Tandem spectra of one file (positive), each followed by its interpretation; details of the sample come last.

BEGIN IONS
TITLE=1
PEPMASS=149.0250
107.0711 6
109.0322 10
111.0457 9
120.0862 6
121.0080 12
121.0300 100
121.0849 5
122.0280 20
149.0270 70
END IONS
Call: Neutral losses: CO to 121.0300. Tentative formulas, best first: C5H9O3S+ 0.23. Eluted at 491 s.

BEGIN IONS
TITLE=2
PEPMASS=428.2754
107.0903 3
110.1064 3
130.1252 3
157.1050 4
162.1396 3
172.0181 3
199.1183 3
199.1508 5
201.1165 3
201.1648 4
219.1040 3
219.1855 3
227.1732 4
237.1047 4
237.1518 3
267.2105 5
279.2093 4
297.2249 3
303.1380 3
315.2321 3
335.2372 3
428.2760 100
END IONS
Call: Ion formula C26H38NO4+; adduct and structure open. A better scan would help confirm this. Eluted at 271 s.

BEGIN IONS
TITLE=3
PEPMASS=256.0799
107.0849 6 C8H11+
133.0319 10
135.0429 12 C8H7O2+
149.0253 100
150.0282 7
163.0391 87 C9H7O3+ (loss of C2H7NO3)
164.0419 10
166.1322 6
167.0392 13
207.0297 19 C10H7O5+ (loss of CH7NO)
211.1140 5
229.0431 7
254.1672 5
END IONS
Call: Best ion formula, uncertain: C11H14NO6+. Another ion of the same compound would help confirm this. Eluted at 210 s.

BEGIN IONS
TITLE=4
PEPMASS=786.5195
148.0089 7
158.9701 8 CH4O7P+
184.0733 100 C5H15NO4P+
185.0757 6
216.9286 9
226.9563 10 C4H4O9P+
242.9355 6
272.1648 6
300.1599 12
302.1706 6 C11H29NO6P+
319.1601 6
320.8586 9
344.1820 7
346.1524 11
362.9166 6
364.1802 8
365.1802 8
365.2568 5
479.3776 6 C29H51O5+
666.4783 9 C41H64NO6+
726.4808 15
786.5126 35
END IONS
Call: A weak lead: PC 34:4;O2, C42H76NO10P, [M+H]+. A better scan would help confirm this. Eluted at 522 s.

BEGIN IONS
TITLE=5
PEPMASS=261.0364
133.0337 9
135.0437 13 C8H7O2+
163.0393 100 C9H7O3+ (loss of C2H3NaO3)
164.0457 14
257.0169 4
END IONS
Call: C11H10NaO6+; most likely C11H10O6 as [M+Na]+. No structure assigned. Likely class: Benzene and substituted derivatives. Another ion of the same compound would help confirm this. Eluted at 207 s.

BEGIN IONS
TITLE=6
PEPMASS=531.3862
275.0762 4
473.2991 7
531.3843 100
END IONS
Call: Best ion formula, uncertain: C27H56NaO8+. Another ion of the same compound would help confirm this. Eluted at 398 s.

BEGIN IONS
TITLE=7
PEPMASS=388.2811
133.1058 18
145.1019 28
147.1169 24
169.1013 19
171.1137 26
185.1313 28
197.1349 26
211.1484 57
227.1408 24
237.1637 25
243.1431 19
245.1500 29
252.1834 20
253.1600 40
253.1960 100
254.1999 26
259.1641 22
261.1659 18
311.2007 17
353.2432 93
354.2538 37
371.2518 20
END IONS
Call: Best ion formula, uncertain: C24H38NO3+. Another ion of the same compound would help confirm this. Eluted at 272 s.

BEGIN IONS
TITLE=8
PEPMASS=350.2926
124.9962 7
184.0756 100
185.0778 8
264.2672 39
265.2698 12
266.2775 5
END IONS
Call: Tentative formulas, best first: C18H40NO5+ 0.18. Eluted at 470 s.

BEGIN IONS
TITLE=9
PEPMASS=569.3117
151.1082 6 C8H16NaO+
184.0673 16
239.0679 6
278.1078 6
279.2307 6
281.2307 6 C18H33S+
317.1332 7
393.3378 7
427.1781 8 C19H32NaO7S+
453.3235 17
454.3467 8
471.3422 56 C28H48NaO4+ (loss of H2O4S)
472.3493 23
473.3669 6
489.2337 7
489.2609 11
489.3530 100 C28H50NaO5+ (loss of SO3)
490.2261 8
490.3552 19
491.3862 8
552.2834 8
567.2949 6
END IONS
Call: Best ion formula, uncertain: C28H50NaO8S+. Likely class: Steroids and steroid derivatives. Eluted at 315 s.

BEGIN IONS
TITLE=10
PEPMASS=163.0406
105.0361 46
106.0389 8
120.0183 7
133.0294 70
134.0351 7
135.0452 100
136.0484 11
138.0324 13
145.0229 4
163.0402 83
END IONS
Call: Neutral losses: CO to 135.0452, CH2O to 133.0294. Eluted at 278 s.

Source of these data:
Source given for the study: animalia
Instrument: maXis
Preparation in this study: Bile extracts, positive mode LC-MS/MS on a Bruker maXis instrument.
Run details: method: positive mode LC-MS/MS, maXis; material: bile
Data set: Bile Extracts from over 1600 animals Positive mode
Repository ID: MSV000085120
